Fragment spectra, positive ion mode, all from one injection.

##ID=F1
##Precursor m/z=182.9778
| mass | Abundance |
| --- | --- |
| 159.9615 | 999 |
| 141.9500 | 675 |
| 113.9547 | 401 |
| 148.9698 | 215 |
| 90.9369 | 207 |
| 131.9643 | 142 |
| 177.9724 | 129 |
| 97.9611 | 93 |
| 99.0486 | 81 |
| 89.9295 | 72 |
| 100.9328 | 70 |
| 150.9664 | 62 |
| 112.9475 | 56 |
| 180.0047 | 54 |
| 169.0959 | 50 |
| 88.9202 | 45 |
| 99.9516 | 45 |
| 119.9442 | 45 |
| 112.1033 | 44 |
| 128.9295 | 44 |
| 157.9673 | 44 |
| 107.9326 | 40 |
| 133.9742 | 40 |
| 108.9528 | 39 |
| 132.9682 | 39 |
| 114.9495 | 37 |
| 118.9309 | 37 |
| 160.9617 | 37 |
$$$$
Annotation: Reads as inorganic or metal-containing ion. (p = 0.80). RT 643 s.

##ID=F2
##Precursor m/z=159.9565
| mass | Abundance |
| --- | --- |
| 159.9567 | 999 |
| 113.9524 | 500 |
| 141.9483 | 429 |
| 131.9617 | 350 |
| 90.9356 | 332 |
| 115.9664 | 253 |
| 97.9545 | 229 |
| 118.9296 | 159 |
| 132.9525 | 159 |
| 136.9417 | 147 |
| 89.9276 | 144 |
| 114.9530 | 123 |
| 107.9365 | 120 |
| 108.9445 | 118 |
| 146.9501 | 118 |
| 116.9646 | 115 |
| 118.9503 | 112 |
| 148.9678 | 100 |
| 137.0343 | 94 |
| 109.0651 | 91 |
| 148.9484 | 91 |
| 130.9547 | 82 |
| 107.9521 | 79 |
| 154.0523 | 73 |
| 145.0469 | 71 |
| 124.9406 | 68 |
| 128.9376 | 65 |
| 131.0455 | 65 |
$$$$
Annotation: Neutral losses: CO to 131.9617, CO2 to 115.9664. RT 615 s.

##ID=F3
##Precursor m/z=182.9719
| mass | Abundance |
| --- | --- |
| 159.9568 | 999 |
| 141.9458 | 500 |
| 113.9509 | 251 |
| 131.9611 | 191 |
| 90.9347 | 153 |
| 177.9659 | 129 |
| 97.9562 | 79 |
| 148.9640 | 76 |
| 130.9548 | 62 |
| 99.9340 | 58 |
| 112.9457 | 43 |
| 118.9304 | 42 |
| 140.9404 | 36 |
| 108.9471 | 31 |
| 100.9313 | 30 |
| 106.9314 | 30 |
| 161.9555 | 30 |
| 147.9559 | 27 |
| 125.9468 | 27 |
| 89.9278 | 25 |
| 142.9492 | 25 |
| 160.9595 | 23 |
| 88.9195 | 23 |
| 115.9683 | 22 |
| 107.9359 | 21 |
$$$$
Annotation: Reads as inorganic or metal-containing ion. (p = 0.80). RT 612 s.

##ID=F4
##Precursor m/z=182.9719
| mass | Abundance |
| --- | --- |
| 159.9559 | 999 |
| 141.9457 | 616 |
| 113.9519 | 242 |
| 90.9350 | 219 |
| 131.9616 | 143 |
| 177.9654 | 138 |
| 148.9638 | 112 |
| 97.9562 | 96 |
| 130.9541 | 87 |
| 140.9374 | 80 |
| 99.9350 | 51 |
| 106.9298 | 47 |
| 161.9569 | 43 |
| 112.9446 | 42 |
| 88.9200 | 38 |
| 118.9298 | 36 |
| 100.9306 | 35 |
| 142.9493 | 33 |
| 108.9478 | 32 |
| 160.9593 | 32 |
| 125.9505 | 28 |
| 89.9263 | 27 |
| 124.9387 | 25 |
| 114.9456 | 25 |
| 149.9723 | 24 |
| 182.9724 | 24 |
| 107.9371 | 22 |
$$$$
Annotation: Reads as inorganic or metal-containing ion. (p = 0.80). RT 613 s.

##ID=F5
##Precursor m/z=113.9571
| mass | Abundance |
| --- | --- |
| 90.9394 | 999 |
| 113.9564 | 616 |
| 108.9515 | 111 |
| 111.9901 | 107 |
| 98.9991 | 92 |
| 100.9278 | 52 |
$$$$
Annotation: Reads as inorganic or metal-containing ion. (p = 0.80). RT 668 s.

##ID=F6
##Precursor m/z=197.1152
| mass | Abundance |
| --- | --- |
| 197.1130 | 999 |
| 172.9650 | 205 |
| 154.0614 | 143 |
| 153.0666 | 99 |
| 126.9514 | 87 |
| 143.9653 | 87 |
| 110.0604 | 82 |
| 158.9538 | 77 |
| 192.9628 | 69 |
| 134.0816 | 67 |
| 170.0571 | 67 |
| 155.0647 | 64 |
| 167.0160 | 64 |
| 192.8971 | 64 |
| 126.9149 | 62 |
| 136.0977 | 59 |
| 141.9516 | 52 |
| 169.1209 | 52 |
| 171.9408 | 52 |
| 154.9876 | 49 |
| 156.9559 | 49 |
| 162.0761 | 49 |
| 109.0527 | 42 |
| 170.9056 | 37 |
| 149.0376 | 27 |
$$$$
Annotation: Neutral losses: CO to 169.1209. RT 615 s.

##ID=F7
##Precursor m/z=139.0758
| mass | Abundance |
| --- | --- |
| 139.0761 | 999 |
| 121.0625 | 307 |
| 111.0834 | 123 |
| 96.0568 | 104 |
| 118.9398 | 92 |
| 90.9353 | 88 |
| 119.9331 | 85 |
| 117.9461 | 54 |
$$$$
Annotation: Tentative composition C8H11O2+. RT 627 s.

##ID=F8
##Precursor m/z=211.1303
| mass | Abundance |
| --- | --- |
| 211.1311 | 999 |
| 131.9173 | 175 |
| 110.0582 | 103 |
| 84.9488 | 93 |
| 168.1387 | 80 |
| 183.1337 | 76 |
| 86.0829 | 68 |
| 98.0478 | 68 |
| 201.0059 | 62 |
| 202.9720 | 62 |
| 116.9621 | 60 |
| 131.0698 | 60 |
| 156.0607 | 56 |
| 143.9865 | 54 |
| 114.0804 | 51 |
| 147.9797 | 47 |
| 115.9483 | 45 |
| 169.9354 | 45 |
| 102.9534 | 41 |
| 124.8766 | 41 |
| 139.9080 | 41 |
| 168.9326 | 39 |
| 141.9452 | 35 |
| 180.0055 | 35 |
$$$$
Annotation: Neutral losses: CO to 183.1337. RT 613 s.

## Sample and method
Mass spectrometer: maXis
Run type: blank
Method: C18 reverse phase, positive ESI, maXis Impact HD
Study: HMP cultures full set
